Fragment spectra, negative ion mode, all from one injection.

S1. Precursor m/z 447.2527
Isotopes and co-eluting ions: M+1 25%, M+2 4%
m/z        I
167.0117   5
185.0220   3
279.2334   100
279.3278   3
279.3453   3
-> [M-H]- of C22H41O7P; a weak lead is CCCCCC=CCC=CCCCCCCCC(=O)OCC(O)COP(=O)(O)OC or something close to it. Class: Glycerophospholipids. (p = 0.56). Observed at 8.3 min. CE 30.
Possible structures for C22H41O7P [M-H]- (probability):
  CCCCCC=CCC=CCCCCCCCC(=O)OCC(O)COP(=O)(O)OC 56%
  CCCCCC=CCC=CCCCCCCCC(=O)OC(CO)COP(=O)(O)OC (in silico) 6%
  other 38%

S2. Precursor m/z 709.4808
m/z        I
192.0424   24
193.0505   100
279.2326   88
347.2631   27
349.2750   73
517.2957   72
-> C40H70O8P-; most likely C40H71O8P as [M-H]-. No structure assigned. Class: Glycerophospholipids. This scan alone may not settle the call. (p = 0.82) The spectrum may be mixed. Observed at 9.0 min. CE 30.

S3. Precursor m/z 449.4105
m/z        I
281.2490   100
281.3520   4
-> Candidate ion formulas, none certain: C28H53N2O2-, score 0.25. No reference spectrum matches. The spectrum may be mixed. Observed at 8.8 min. CE 30.

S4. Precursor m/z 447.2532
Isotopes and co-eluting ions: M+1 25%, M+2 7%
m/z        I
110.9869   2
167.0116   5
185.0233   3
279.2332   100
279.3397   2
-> [M-H]- of C22H41O7P; a weak lead is CCCCCC=CCC=CCCCCCCCC(=O)OCC(O)COP(=O)(O)OC or something close to it. (p = 0.56). Observed at 8.5 min. CE 30.
Possible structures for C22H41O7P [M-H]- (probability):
  CCCCCC=CCC=CCCCCCCCC(=O)OCC(O)COP(=O)(O)OC 56%
  CCCCCC=CCC=CCCCCCCCC(=O)OC(CO)COP(=O)(O)OC (in silico) 6%
  other 38%

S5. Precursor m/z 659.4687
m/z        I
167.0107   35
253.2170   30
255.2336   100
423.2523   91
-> Assigned ions: 423.2523 C20H40O7P-, 255.2336 C16H31O2-, 253.2170 C16H29O2-, 167.0107 C4H8O5P-. [M-H]- of C36H69O8P; a weak lead is CCCCCCC=CCCCCCCCC(=O)OC(COC(=O)CCCCCCCCCCCCCCC)COP(=O)(O)OC or something close to it. Class: Glycerophospholipids. (p = 0.53). Observed at 8.9 min. CE 30.
Possible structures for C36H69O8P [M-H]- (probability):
  CCCCCCC=CCCCCCCCC(=O)OC(COC(=O)CCCCCCCCCCCCCCC)COP(=O)(O)OC 53%
  other 47%

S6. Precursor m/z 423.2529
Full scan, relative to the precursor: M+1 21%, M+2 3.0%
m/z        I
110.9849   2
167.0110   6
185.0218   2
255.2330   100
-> [M-H]- of C20H41O7P; a weak lead is CCCCCCCCCCCCCCCC(=O)OCC(O)COP(=O)(O)OC or something close to it. Class: Glycerophospholipids. (p = 0.55). Observed at 8.8 min. CE 30.
Possible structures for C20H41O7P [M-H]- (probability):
  CCCCCCCCCCCCCCCC(=O)OCC(O)COP(=O)(O)OC 55%
  CCCCCCCCCCCCCCCC(=O)OC(CO)COP(=O)(O)OC (in silico) 4%
  (2-methoxy-3-phosphonooxypropyl) hexadecanoate, CCCCCCCCCCCCCCCC(=O)OCC(COP(=O)(O)O)OC 4%
  other 37%

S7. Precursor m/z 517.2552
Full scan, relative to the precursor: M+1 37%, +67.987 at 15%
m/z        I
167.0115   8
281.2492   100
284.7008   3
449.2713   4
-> C23H43NaO9P-; most likely C22H43O7P as [M-H+HCOONa]-. No structure assigned. Another ion of the same compound would help confirm this. (p = 0.82). Observed at 8.9 min. CE 30.

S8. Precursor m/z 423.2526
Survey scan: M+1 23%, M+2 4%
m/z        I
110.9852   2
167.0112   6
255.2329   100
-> [M-H]- of C20H41O7P; a weak lead is CCCCCCCCCCCCCCCC(=O)OCC(O)COP(=O)(O)OC or something close to it. Class: Glycerophospholipids. (p = 0.55). Observed at 8.6 min. CE 30.
Possible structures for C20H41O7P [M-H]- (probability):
  CCCCCCCCCCCCCCCC(=O)OCC(O)COP(=O)(O)OC 55%
  CCCCCCCCCCCCCCCC(=O)OC(CO)COP(=O)(O)OC (in silico) 4%
  (2-methoxy-3-phosphonooxypropyl) hexadecanoate, CCCCCCCCCCCCCCCC(=O)OCC(COP(=O)(O)O)OC 4%
  other 37%

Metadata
Sample origin: Ipomoea batatas
Acquired on: Shimadzu LCMS-9030
Extract: 80% methanol
Material: leaves
Method: reversed-phase C18, negative mode, Shimadzu LCMS-9030 qTOF
Strain: Blesbok
Run details: number: 3; chromatography: Reversed phase; Shim pack Velox C18 (100 x 2.1 mm, 2.7 um)
Title: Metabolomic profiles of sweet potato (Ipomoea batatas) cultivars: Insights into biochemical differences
